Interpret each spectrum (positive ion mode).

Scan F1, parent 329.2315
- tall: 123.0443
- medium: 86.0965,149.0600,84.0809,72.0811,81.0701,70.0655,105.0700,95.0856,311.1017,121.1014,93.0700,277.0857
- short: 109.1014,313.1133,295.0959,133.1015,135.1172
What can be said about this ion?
Small ions: 135.1172 C10H15+, 133.1015 C10H13+, 109.1014 C8H13+, 105.0700 C8H9+, 95.0856 C7H11+, 93.0700 C7H9+, 86.0965 C5H12N+, 84.0809 C5H10N+, 81.0701 C6H9+, 72.0811 C4H10N+, 70.0655 C4H8N+. Often a marker: 86.0965 (leucine or isoleucine immonium), 84.0809 (lysine or pipecolate immonium); isomers are possible. It comes off at 2.9 min.

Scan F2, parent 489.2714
- tall: 86.0965 [C5H12N+],70.0655 [C4H8N+]
- medium: 72.0811 [C4H10N+],227.1277,121.1014,84.0809 [C5H10N+],120.0810 [C8H10N+],129.1025 [C6H13N2O+],116.0708 [C5H10NO2+],136.0760 [C8H10NO+],191.1066 [C12H15O2+],100.0506 [C3H6N3O+],181.1222 [C11H17O2+],110.0714 [C5H8N3+]
- short: 84.0445 [C4H6NO+],217.1359,130.0865 [C6H12NO2+],185.1652 [C10H21N2O+]
What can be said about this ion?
Tentative composition C23H38N4NaO6+. Another ion of the same compound would help confirm this. It comes off at 2.3 min.

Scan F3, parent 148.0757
- tall: 148.0760 [C9H10NO+ precursor]
- medium: 84.0445 [C4H6NO+ loss of C5H4],84.0809,106.0653 [C7H8N+ loss of C2H2O],121.0650 [C8H9O+ loss of HCN]
- short: 130.0865,102.0551,130.0504,130.0655 [C9H8N+ loss of H2O],93.0700 [C7H9+ loss of C2HNO],56.0500 [C3H6N+ loss of C6H4O],104.0529,107.0493 [C7H7O+ loss of C2H3N],105.0700 [C8H9+ loss of HNCO],120.0811 [C8H10N+ loss of CO],133.0320,85.0843,107.0868
Best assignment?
C9H10NO+; most likely C9H9NO as [M+H]+. No structure assigned. It comes off at 2.9 min.

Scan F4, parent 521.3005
- tall: 86.0966 [C5H12N+]
- medium: 120.0810 [C8H10N+],199.1809 [C11H23N2O+],277.1180 [C14H17N2O4+],70.0655 [C4H8N+],166.0864 [C9H12NO2+],227.1756 [C12H23N2O2+],180.1021 [C10H14NO2+],72.0811 [C4H10N+],243.1336 [C11H19N2O4+],84.0809 [C5H10N+]
- short: 84.0445 [C4H6NO+],231.1132 [C13H15N2O2+],116.0709 [C5H10NO2+],136.0761 [C8H10NO+],129.1024 [C6H13N2O+],87.0998,233.1649 [C14H21N2O+]
Identity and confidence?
C26H41N4O7+; most likely C26H40N4O7 as [M+H]+. No structure assigned. This scan alone may not settle the call. It comes off at 2.9 min.
Possible structures for C26H40N4O7 [M+H]+ (probability): CCC(C)C(N)C(=O)NC(C(=O)NC(CCC(=O)O)C(=O)NC(Cc1ccccc1)C(=O)O)C(C)CC (in silico) (0.09); CCC(C)C(N)C(=O)NC(CC(C)C)C(=O)NC(CCC(=O)O)C(=O)NC(Cc1ccccc1)C(=O)O (in silico) (0.03); CCC(C)C(NC(=O)C(N)CC(C)C)C(=O)NC(CCC(=O)O)C(=O)NC(Cc1ccccc1)C(=O)O (in silico) (0.03); not listed (0.85)

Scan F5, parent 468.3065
- tall: 156.0769 [C6H10N3O2+],110.0715 [C5H8N3+]
- medium: 468.3084 [C24H42N3O6+ precursor],86.0966 [C5H12N+],84.0809 [C5H10N+],70.0655 [C4H8N+],120.0810 [C8H10N+]
- short: 72.0811 [C4H10N+],157.0810,116.0707 [C5H10NO2+],95.0603 [C5H7N2+],450.2983,111.0747,345.1446,133.0654,129.1024,84.0446,109.1013
Best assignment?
C24H42N3O6+; most likely C24H41N3O6 as [M+H]+. No structure assigned. This scan alone may not settle the call. It comes off at 3.0 min.

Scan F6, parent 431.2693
- tall: 86.0965 [C5H12N+]
- medium: 199.1809 [C11H23N2O+],188.0709 [C11H10NO2+],205.0975 [C11H13N2O2+],227.1757 [C12H23N2O2+],70.0655 [C4H8N+]
- short: 72.0811 [C4H10N+],84.0809 [C5H10N+],120.0810 [C8H10N+],87.0998,109.1014 [C8H13+],116.0707 [C5H10NO2+],200.1846,180.1046,129.1024 [C6H13N2O+],69.0702,84.0445,104.0529
What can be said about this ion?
C23H35N4O4+; most likely C23H34N4O4 as [M+H]+. No structure assigned. It comes off at 2.9 min.
Possible structures for C23H34N4O4 [M+H]+ (probability): CC(C)CC(N)C(=O)NC(CC(C)C)C(=O)NC(Cc1c[nH]c2ccccc12)C(=O)O (0.17); CCC(C)C(N)C(=O)NC(CC(C)C)C(=O)NC(Cc1c[nH]c2ccccc12)C(=O)O (0.12); CCC(C)C(NC(=O)C(N)CC(C)C)C(=O)NC(Cc1c[nH]c2ccccc12)C(=O)O (0.10); CCC(C)C(N)C(=O)NC(C(=O)NC(Cc1c[nH]c2ccccc12)C(=O)O)C(C)CC (0.08); not listed (0.53)

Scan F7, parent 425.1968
- tall: 86.0965 [C5H12N+],70.0655 [C4H8N+],120.0810 [C8H10N+]
- medium: 128.1072 [C7H14NO+],136.0760 [C8H10NO+],116.0707 [C5H10NO2+],72.0811 [C4H10N+],84.0809 [C5H10N+],305.1511,166.0862 [C9H12NO2+],129.1024 [C6H13N2O+],162.0913 [C10H12NO+],167.0811 [C8H11N2O2+],329.1526 [C15H25N2O4S+ loss of C2H8O4],104.0529 [C4H10NS+],249.1596 [C14H21N2O2+ loss of C3H12O6S]
- short: 84.0445 [C4H6NO+],110.0714
Annotation?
C17H33N2O8S+; most likely C17H32N2O8S as [M+H]+. No structure assigned. It comes off at 2.3 min.

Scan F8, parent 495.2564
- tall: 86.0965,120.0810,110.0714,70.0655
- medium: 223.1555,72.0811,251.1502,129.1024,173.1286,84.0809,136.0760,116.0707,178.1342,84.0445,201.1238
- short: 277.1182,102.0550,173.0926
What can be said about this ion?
Small ions: 120.0810 C8H10N+, 116.0707 C5H10NO2+, 102.0550 C4H8NO2+, 86.0965 C5H12N+, 84.0809 C5H10N+, 84.0445 C4H6NO+, 72.0811 C4H10N+, 70.0655 C4H8N+. Often a marker: 120.0810 (phenylalanine immonium), 86.0965 (leucine or isoleucine immonium), 84.0809 (lysine or pipecolate immonium); isomers are possible. It comes off at 2.3 min.

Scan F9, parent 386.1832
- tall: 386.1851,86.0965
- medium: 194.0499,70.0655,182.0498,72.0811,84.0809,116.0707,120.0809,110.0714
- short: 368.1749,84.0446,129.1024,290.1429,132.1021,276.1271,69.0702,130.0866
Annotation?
Ranked ion formulas (unconfirmed): C15H32NO8S+, score 0.15. Mass differences fit H2O to 368.1749. Small ions: 120.0809 C8H10N+, 116.0707 C5H10NO2+, 86.0965 C5H12N+, 84.0809 C5H10N+, 84.0446 C4H6NO+, 72.0811 C4H10N+, 70.0655 C4H8N+, 69.0702 C5H9+. Often a marker: 120.0809 (phenylalanine immonium), 86.0965 (leucine or isoleucine immonium), 84.0809 (lysine or pipecolate immonium); isomers are possible. It comes off at 2.6 min.

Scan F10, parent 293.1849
- tall: 86.0965 [C5H12N+],120.0810 [C8H10N+ loss of C8H15NO3],180.1021 [C10H14NO2+ loss of C6H11NO]
- medium: 146.1177 [C7H16NO2+ loss of C9H9NO]
- short: 84.0809 [C5H10N+],181.1056,121.0844,81.0701 [C6H9+],247.0753,70.0655 [C4H8N+],69.0702 [C5H9+],72.0811 [C4H10N+],87.0997,293.1865 [C16H25N2O3+ precursor],137.0461,247.1446 [C14H19N2O2+ loss of C2H6O],95.0856 [C7H11+ loss of C9H14N2O3],275.2006
What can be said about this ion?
[M+H]+ of C16H24N2O3; a weak lead is COC(=O)C(Cc1ccccc1)NC(=O)C(N)CC(C)C or something close to it. It comes off at 2.8 min.
Possible structures for C16H24N2O3 [M+H]+ (probability): COC(=O)C(Cc1ccccc1)NC(=O)C(N)CC(C)C (0.66); not listed (0.34)

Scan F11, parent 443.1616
- tall: 345.1844 [C16H29N2O4S+ loss of H3PO4],86.0965 [C5H12N+],120.0810 [C8H10N+]
- medium: 261.1265,136.0760 [C8H10NO+],70.0654 [C4H8N+],72.0811 [C4H10N+],346.1873,159.0587 [C6H11N2OS+],116.0707 [C5H10NO2+],84.0809 [C5H10N+],184.0970 [C9H14NO3+],57.0704 [C4H9+],142.0865 [C7H12NO2+],243.1159,359.1038 [C11H24N2O7PS+ loss of C5H8O]
- short: 85.0649 [C5H9O+],128.1071 [C7H14NO+]
Best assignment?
C16H32N2O8PS+; most likely C16H31N2O8PS as [M+H]+. No structure assigned. This scan alone may not settle the call. It comes off at 2.8 min.

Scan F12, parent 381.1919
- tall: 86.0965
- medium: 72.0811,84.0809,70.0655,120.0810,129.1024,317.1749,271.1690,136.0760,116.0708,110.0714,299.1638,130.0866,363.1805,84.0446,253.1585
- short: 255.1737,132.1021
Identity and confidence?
Ranked ion formulas (unconfirmed): C21H25N4O3+, score 0.57; C19H30N2O4P+, score 0.14. If right, neutral C21H24N4O3, [M+H]+. Assuming C21H25N4O3+: peaks explained: 363.1805 C21H23N4O2+, 317.1749 C20H21N4+, 299.1638 C19H23O3+, 271.1690 C18H23O2+, 255.1737 C18H23O+, 253.1585 C18H21O+, 136.0760 C8H10NO+, 132.1021 C6H14NO2+, 130.0866 C6H12NO2+, 129.1024 C6H13N2O+, 120.0810 C8H10N+, 116.0708 C5H10NO2+, 110.0714 C5H8N3+, 86.0965 C5H12N+, 84.0809 C5H10N+, 84.0446 C4H6NO+, 72.0811 C4H10N+, 70.0655 C4H8N+. Mass differences fit H2O to 363.1805, CH2O2 + H2O to 317.1749. It comes off at 2.3 min.

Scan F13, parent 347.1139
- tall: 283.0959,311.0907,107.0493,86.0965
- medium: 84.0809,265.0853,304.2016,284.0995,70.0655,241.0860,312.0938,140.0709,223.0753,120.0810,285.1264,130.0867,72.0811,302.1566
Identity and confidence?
Reads as metal adduct ion. It comes off at 2.8 min.

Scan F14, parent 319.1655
- tall: 319.1650 [C17H23N2O4+ precursor],301.1540 [C17H21N2O3+ loss of H2O],257.1645 [C16H21N2O+ loss of CH2O3],86.0965 [C5H12N+]
- medium: 84.0809 [C5H10N+],70.0655 [C4H8N+],283.1440 [C17H19N2O2+ loss of 2 H2O],302.1590,246.1359,124.0760 [C7H10NO+ loss of C10H13NO3],120.0810 [C8H10N+ loss of C9H13NO4],258.1689,167.0704 [C9H11O3+ loss of C8H12N2O],247.1444 [C14H19N2O2+ loss of C3H4O2],72.0811 [C4H10N+],188.0710 [C11H10NO2+ loss of C6H13NO2],180.1020 [C10H14NO2+ loss of C7H9NO2],81.0701 [C6H9+]
Identity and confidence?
Tentative composition C17H23N2O4+. This scan alone may not settle the call. It comes off at 2.7 min.

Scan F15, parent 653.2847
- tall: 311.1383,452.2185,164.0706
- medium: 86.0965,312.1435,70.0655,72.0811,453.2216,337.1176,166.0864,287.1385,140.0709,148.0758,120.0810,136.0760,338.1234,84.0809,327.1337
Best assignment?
Ranked ion formulas (unconfirmed): C38H41N2O8+, score 0.18. Small ions: 120.0810 C8H10N+, 86.0965 C5H12N+, 84.0809 C5H10N+, 72.0811 C4H10N+, 70.0655 C4H8N+. Often a marker: 120.0810 (phenylalanine immonium), 86.0965 (leucine or isoleucine immonium), 84.0809 (lysine or pipecolate immonium); isomers are possible. It comes off at 2.4 min.

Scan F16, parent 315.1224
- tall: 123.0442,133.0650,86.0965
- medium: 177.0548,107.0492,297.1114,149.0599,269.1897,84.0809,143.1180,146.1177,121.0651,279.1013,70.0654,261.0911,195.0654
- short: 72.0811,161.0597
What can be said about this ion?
Mass differences fit H2O to 297.1114, 2 H2O to 279.1013, 3 H2O to 261.0911. Small ions: 86.0965 C5H12N+, 84.0809 C5H10N+, 72.0811 C4H10N+, 70.0654 C4H8N+. Often a marker: 86.0965 (leucine or isoleucine immonium), 84.0809 (lysine or pipecolate immonium); isomers are possible. It comes off at 2.8 min.

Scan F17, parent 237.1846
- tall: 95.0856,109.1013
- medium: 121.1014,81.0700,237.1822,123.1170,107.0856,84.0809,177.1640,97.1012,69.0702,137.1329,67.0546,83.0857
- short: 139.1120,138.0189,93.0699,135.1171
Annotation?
Mass differences fit C2H4O2 to 177.1640. Small ions: 137.1329 C10H17+, 135.1171 C10H15+, 123.1170 C9H15+, 109.1013 C8H13+, 107.0856 C8H11+, 97.1012 C7H13+, 95.0856 C7H11+, 93.0699 C7H9+, 83.0857 C6H11+, 81.0700 C6H9+, 69.0702 C5H9+, 67.0546 C5H7+. It comes off at 2.7 min.

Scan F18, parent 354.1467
- tall: 86.0965 [C5H12N+],113.0711 [C5H9N2O+],84.0809 [C5H10N+]
- medium: 70.0655 [C4H8N+],120.0810 [C8H10N+],72.0811 [C4H10N+],152.0707 [C8H10NO2+],150.0551 [C8H8NO2+],129.1025 [C6H13N2O+],116.0707 [C5H10NO2+],130.0654 [C9H8N+],161.0743,166.0865 [C9H12NO2+ loss of C10H8N2O2],110.0715 [C5H8N3+],281.1282 [C17H17N2O2+ loss of C2H3NO2],225.0908 [C15H13O2+ loss of C4H7N3O2],136.0760 [C8H10NO+],354.1448 [C19H20N3O4+ precursor]
What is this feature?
C19H20N3O4+; most likely C19H19N3O4 as [M+H]+. No structure assigned. It comes off at 2.3 min.
Possible structures for C19H19N3O4 [M+H]+ (probability): Cc1ncc(CO)c(C2NC(C(=O)O)Cc3c2[nH]c2ccccc32)c1O (0.36); Cc1ncc(CO)c(C=NC(Cc2c[nH]c3ccccc23)C(=O)O)c1O (0.09); O=C(O)C1=CC(=CC=NC(Cc2c[nH]c3ccccc23)C(=O)O)CCN1 (0.07); not listed (0.48)

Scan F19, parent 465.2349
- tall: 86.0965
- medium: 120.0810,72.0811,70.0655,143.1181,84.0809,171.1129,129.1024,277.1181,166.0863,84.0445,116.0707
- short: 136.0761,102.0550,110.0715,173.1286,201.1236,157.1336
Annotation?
Small ions: 120.0810 C8H10N+, 116.0707 C5H10NO2+, 102.0550 C4H8NO2+, 86.0965 C5H12N+, 84.0809 C5H10N+, 84.0445 C4H6NO+, 72.0811 C4H10N+, 70.0655 C4H8N+. Often a marker: 120.0810 (phenylalanine immonium), 86.0965 (leucine or isoleucine immonium), 84.0809 (lysine or pipecolate immonium); isomers are possible. It comes off at 2.3 min.

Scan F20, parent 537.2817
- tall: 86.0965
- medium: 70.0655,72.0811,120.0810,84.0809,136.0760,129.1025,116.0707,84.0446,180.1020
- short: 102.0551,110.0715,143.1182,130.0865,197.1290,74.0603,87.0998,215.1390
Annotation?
Small ions: 120.0810 C8H10N+, 116.0707 C5H10NO2+, 102.0551 C4H8NO2+, 86.0965 C5H12N+, 84.0809 C5H10N+, 84.0446 C4H6NO+, 74.0603 C3H8NO+, 72.0811 C4H10N+, 70.0655 C4H8N+. Often a marker: 120.0810 (phenylalanine immonium), 86.0965 (leucine or isoleucine immonium), 84.0809 (lysine or pipecolate immonium); isomers are possible. It comes off at 2.6 min.

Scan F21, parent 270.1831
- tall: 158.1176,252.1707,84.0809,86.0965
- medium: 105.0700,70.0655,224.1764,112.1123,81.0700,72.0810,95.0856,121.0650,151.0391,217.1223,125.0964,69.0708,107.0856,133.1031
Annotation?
Ranked ion formulas (unconfirmed): C11H29NO4P+, score 0.64. Assuming C11H29NO4P+: assigned ions: 252.1707 C11H27NO3P+, 125.0964 C8H13O+, 121.0650 C8H9O+, 112.1123 C7H14N+, 107.0856 C8H11+, 105.0700 C8H9+, 95.0856 C7H11+, 86.0965 C5H12N+, 84.0809 C5H10N+, 81.0700 C6H9+, 72.0810 C4H10N+, 70.0655 C4H8N+, 69.0708 C5H9+. Mass differences fit CH2O2 to 224.1764. It comes off at 2.6 min.

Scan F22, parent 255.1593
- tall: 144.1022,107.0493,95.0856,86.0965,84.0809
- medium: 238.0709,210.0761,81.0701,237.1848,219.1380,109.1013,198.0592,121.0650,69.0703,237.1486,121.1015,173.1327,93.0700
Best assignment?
Mass differences fit H2O to 237.1486, 2 H2O to 219.1380, C6H10O4 to 109.1013. Small ions: 109.1013 C8H13+, 95.0856 C7H11+, 93.0700 C7H9+, 86.0965 C5H12N+, 84.0809 C5H10N+, 81.0701 C6H9+, 69.0703 C5H9+. Often a marker: 86.0965 (leucine or isoleucine immonium), 84.0809 (lysine or pipecolate immonium); isomers are possible. It comes off at 2.7 min.

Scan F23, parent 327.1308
- tall: 164.0707 [C9H10NO2+ loss of C7H10NNaO2]
- medium: 86.0965 [C5H12N+],70.0655 [C4H8N+],84.0809 [C5H10N+],165.0743,120.0810 [C8H10N+],72.0811 [C4H10N+]
- short: 116.0708 [C5H10NO2+],205.0499 [C11H9O4+ loss of C5H11N2Na],129.1025 [C6H13N2O+ loss of C10H7NaO3],250.1074,114.0664,123.0443,143.1183,136.0760,110.0715,169.1338,150.0916
Annotation?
Tentative composition C16H20N2NaO4+. Another ion of the same compound would help confirm this. It comes off at 2.3 min.

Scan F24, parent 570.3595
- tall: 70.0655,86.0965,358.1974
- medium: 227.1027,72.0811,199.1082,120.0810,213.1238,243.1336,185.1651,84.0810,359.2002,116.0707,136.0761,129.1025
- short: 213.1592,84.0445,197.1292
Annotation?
Small ions: 120.0810 C8H10N+, 116.0707 C5H10NO2+, 86.0965 C5H12N+, 84.0810 C5H10N+, 84.0445 C4H6NO+, 72.0811 C4H10N+, 70.0655 C4H8N+. Often a marker: 120.0810 (phenylalanine immonium), 86.0965 (leucine or isoleucine immonium), 70.0655 (proline immonium); isomers are possible. It comes off at 2.7 min.

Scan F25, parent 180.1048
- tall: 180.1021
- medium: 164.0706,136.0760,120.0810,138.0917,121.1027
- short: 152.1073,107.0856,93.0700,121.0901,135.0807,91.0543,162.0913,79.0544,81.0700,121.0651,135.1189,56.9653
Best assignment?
Not annotated. It comes off at 2.9 min.

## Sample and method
Sample origin: Mus musculus
MS platform: Q-Exactive
Preparation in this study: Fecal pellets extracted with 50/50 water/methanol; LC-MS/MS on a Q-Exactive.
Extract: 50/50 water/methanol
Medium: high-fat diet
Material: feces
Genotype: LDLR knockout
Title: Mouse Fecal Metabolites
Keywords: Mouse, Fecal, Feces
